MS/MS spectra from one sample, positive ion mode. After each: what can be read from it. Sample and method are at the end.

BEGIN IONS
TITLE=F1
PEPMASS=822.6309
146.9836 59 C4H4O4P+
164.0131 24
184.0731 999
185.0767 104
186.0701 47
614.5571 23
683.5249 23
759.5319 61
760.5262 49
761.5453 39
763.5476 36
818.5997 42
819.6119 51
820.5174 20
820.6219 75
822.6313 112 C48H89NO7P+ precursor
END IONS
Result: C48H89NO7P+; most likely C48H88NO7P as [M+H]+. No structure assigned. This scan alone may not settle the call. Estimated probability 0.77. Eluted at 12.1 min.

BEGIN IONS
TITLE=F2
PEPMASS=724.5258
86.0988 125
97.1030 177
120.9669 137
125.0003 151 C2H6O4P+
135.1191 132
184.0722 999
337.2710 193
361.2688 117
395.2043 111
542.4855 230
584.5027 125 C38H66NO3+
666.4826 195 C38H69NO6P+ (C3H6O lost)
669.4762 132
679.4519 107
681.4877 194
682.4778 203 C38H69NO7P+ (C3H6 lost)
722.3954 105
724.5198 188 C41H75NO7P+ precursor
END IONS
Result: Ion formula probably C41H75NO7P+. Likely class: Glycerophospholipids. Estimated probability 0.75. Eluted at 12.2 min.

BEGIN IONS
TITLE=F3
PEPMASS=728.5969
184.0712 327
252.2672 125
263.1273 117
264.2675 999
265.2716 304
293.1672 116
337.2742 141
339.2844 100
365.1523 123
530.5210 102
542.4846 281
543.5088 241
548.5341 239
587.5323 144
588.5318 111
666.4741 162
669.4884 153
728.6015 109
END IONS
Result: Neutral losses: C6H12O6 to 548.5341. No confident formula. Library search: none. Eluted at 12.5 min.

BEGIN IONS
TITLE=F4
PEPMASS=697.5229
121.1060 88
125.0161 84
146.9826 152
181.0827 81 C8H14NaO3+
184.0731 118
193.0846 81 C11H13O3+
221.1104 98
227.0963 77
264.2677 82 C18H34N+
509.2692 75
514.4636 999
515.4618 343
570.4903 71
638.4530 663
639.4561 360
640.4669 183 C34H68NNaO6P+ (C3H7N lost)
695.6023 90
697.5248 360 C37H75N2NaO6P+ precursor
END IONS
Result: C37H75N2NaO6P+; most likely C37H75N2O6P as [M+Na]+. No structure assigned. Estimated probability 0.75. Eluted at 12.6 min.

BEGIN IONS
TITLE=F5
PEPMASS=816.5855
146.9811 198 C2H5NaO4P+
181.0807 40
184.0723 999
185.0752 63
264.2672 71 C18H34N+
611.5394 96 C41H71O3+
634.5457 68
635.5416 42
750.5848 42
755.4881 47
757.5085 334 C43H75NaO7P+ (C3H9N lost)
758.5250 169
759.5251 138 C43H77NaO7P+ (C3H7N lost)
760.5328 38
761.5335 46
813.6262 74
814.6296 47
816.5891 373 C46H84NNaO7P+ precursor
END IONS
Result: Ion formula probably C46H84NNaO7P+. Likely class: Glycerophospholipids. Estimated probability 0.66. Eluted at 12.5 min.

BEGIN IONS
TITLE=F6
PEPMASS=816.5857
86.0958 25
146.9792 25
184.0732 999
185.0727 75
611.5381 21
633.5111 38
634.5190 28
755.4927 40
757.5089 182 C43H75NaO7P+ (C3H9N lost)
758.5207 81
759.5300 61
760.5365 24
812.6289 34
813.6281 69
814.5626 24
814.6193 38
816.5914 153 C46H84NNaO7P+ precursor
END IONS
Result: Ion formula probably C46H84NNaO7P+. Estimated probability 0.85. Eluted at 12.0 min.

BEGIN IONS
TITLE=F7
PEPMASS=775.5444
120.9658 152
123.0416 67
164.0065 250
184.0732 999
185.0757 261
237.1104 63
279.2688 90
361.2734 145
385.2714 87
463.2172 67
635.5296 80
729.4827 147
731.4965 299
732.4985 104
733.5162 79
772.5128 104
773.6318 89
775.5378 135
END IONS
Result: Ion formula probably C45H77NO7P+. What was isolated is the M+1 isotope of that ion. Estimated probability 0.74. Eluted at 12.9 min.

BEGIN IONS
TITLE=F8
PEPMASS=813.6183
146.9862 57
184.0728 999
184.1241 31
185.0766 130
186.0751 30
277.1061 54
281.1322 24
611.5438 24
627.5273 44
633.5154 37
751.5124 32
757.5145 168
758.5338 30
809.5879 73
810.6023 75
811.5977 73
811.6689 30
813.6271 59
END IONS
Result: Likely the lipid PC 38:3 (C46H86NO8P, [M+H]+). What was isolated is the M+1 isotope of that ion. Estimated probability 0.82. Eluted at 12.7 min.

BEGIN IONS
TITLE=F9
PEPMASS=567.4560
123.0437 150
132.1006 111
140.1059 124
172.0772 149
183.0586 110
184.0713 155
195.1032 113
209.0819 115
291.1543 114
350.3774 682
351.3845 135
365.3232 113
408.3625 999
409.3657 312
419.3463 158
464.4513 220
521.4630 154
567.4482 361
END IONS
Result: Ion formula probably C33H63N2O3S+. This scan alone may not settle the call. Eluted at 12.0 min.

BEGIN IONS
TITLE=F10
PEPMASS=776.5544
146.9836 56 C4H4O4P+
164.0084 288
184.0731 999
185.0768 120
361.2752 117 C26H35N+•
362.2705 55
385.2708 99
387.2918 90
416.2802 55 C25H38NO4+
491.2502 54
633.5104 93
721.5242 67
730.4880 73
731.4941 233
732.4939 128 C42H71NO7P+ (C3H8 lost)
733.4996 73
734.5141 52
774.5313 207
END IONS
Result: Ion formula probably C45H79NO7P+. This scan alone may not settle the call. Estimated probability 0.73. Eluted at 13.0 min.

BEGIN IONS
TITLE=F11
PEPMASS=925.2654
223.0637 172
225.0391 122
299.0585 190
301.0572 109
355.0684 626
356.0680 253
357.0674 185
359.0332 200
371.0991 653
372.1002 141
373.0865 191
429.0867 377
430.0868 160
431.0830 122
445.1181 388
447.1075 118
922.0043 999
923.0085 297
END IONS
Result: Likely siloxane background ion. Estimated probability 0.95. Eluted at 12.5 min.

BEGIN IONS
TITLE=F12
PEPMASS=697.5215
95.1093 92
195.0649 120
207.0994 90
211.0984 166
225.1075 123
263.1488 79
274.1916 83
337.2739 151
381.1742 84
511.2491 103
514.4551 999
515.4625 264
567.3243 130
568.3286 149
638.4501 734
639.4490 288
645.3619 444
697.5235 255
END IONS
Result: Ion formula probably C37H75N2NaO6P+. This scan alone may not settle the call. Eluted at 12.1 min.

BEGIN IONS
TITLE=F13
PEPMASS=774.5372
120.9678 63 C2H2O4P+
164.0073 100 C2H8NNaO4P+
184.0732 999
185.0791 40
203.1735 37
305.2831 46 C21H37O+
361.2759 36
387.2890 36
465.2377 39
609.5300 31
611.5416 60
729.4722 91
730.4926 31
731.4933 152 C41H73NaO7P+ (C2H5N lost)
733.4973 32
772.5179 89
772.6122 64
774.5357 129 C43H78NNaO7P+ precursor
END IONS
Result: Ion formula probably C43H78NNaO7P+. Likely class: Glycerophospholipids. This ion alone may not settle the call. Estimated probability 0.90. Eluted at 12.2 min.

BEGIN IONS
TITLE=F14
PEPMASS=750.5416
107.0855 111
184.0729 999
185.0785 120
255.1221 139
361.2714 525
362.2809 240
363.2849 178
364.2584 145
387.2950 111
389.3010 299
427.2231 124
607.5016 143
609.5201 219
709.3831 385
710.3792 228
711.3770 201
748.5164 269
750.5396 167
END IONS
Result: Ion formula probably C43H77NO7P+. Eluted at 12.2 min.

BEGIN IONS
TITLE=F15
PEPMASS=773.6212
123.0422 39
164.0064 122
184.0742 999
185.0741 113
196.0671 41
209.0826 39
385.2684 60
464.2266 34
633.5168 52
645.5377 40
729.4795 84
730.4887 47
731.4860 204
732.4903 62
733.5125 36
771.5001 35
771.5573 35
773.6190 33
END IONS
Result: A weak lead: PC O-36:2, C44H86NO7P, [M+H]+. What was isolated is the M+1 isotope of that ion. Estimated probability 0.53. Eluted at 13.0 min.

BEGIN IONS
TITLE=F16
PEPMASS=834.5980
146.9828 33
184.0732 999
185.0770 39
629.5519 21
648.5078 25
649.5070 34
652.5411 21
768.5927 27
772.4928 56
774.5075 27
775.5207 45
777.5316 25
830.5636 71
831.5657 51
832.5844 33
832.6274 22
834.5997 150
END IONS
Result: C48H85NO8P+; most likely C48H84NO8P as [M+H]+. No structure assigned. Likely class: Glycerophospholipids. Estimated probability 0.94. Eluted at 12.0 min.

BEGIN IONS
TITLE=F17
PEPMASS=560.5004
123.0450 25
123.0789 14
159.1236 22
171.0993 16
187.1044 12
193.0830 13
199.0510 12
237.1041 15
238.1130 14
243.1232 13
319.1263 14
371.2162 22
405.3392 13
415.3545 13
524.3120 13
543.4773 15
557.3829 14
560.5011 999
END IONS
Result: Ion formula C34H67NNaO3+; adduct and structure open. This ion alone may not settle the call. Eluted at 12.7 min.

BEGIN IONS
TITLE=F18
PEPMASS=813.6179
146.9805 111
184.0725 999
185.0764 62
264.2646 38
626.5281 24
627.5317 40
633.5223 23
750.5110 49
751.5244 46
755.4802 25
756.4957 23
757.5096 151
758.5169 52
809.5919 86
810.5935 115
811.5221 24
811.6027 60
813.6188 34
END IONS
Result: Likely the lipid PC 38:3 (C46H86NO8P, [M+H]+). What was isolated is the M+1 isotope of that ion. Estimated probability 0.88. Eluted at 12.4 min.

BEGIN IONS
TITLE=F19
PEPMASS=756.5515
107.0861 43 C8H11+
146.9821 202
181.0823 36
184.0741 999
195.1005 39
330.1517 35
389.3016 119
390.3197 49 C21H44NO5+
514.4610 38
551.5146 46 C39H67O+
573.4850 117 C37H65O4+
574.4855 50
695.5015 84 C40H72O7P+ (C2H7NO lost)
697.5174 88 C40H74O7P+ (C2H5NO lost)
698.4793 68
699.4733 37
754.5837 45
756.5565 102 C42H79NO8P+ precursor
END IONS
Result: Likely the lipid PC 34:3 (C42H78NO8P, [M+H]+). Estimated probability 0.81. Eluted at 12.9 min.

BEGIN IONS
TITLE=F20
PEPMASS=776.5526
123.0412 79
164.0071 247
184.0737 999
185.0758 152
361.2779 69
385.2694 104 C18H42O6P+
389.3046 65 C25H41O3+
491.2605 68
611.5334 86
633.5172 73 C36H74O6P+
730.4788 67
731.4960 226 C43H72O7P+ (C2H7N lost)
732.5010 63
733.4960 111
734.5235 77
773.6173 63
774.5275 144
776.5596 62 C45H79NO7P+ precursor
END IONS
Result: Ion formula probably C45H79NO7P+. This scan alone may not settle the call. Estimated probability 0.70. Eluted at 12.5 min.

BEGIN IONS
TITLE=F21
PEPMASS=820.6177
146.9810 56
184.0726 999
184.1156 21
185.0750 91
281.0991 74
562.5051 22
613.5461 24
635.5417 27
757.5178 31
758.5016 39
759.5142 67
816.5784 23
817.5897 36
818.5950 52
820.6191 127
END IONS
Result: A weak lead: PC O-40:6, C48H86NO7P, [M+H]+. This scan alone may not settle the call. Estimated probability 0.69. Eluted at 12.7 min.

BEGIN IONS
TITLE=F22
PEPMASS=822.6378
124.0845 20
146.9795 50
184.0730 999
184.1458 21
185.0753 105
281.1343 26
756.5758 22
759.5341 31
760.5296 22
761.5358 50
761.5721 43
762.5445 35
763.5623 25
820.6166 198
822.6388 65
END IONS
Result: Likely the lipid PC O-40:5 (C48H88NO7P, [M+H]+). This scan alone may not settle the call. Estimated probability 0.84. Eluted at 12.8 min.

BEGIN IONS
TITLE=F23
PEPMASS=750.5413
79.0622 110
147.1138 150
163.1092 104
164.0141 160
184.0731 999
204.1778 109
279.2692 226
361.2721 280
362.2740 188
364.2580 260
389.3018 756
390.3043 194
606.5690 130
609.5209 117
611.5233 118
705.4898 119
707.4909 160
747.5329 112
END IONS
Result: Ion formula probably C43H77NO7P+. Eluted at 12.9 min.

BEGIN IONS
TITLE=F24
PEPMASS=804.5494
86.0955 56 C5H12N+
146.9810 215
161.1298 32
184.0726 999
363.2760 31
599.5036 81
603.5314 93 C39H71O4+
621.4822 218 C34H70O7P+
622.4897 108
625.5134 210
743.4807 34
745.4707 224
746.4855 99
747.4909 35
749.5088 204 C43H74O8P+ (C3H5N lost)
759.5211 31
802.5943 37
804.5521 322 C46H79NO8P+ precursor
END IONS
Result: C46H79NO8P+; most likely C46H78NO8P as [M+H]+. No structure assigned. Likely class: Glycerophospholipids. Estimated probability 0.87. Eluted at 12.0 min.

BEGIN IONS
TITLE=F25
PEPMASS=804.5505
86.1005 32
146.9812 175
164.9943 37
179.0717 31
184.0730 999
599.5029 62 C39H67O4+
600.5070 43 C35H71NO4P+
603.5370 76
621.4864 337 C41H65O4+
622.4886 137
625.5163 334
745.4733 270
746.4769 97
747.4897 40
749.5040 305
750.5722 32
802.6201 92
804.5497 227 C46H79NO8P+ precursor
END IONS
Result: C46H79NO8P+; most likely C46H78NO8P as [M+H]+. No structure assigned. This scan alone may not settle the call. Estimated probability 0.84. Eluted at 12.5 min.

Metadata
Sample origin: Homo sapiens
Instrument: maXis
Run details: clinical group: cystic fibrosis; extract: ethyl acetate and methanol; method: Bruker maXis Impact II, C18 reversed-phase LC-MS/MS; material: sputum
Study: Longitudinal CF Sputum Samples
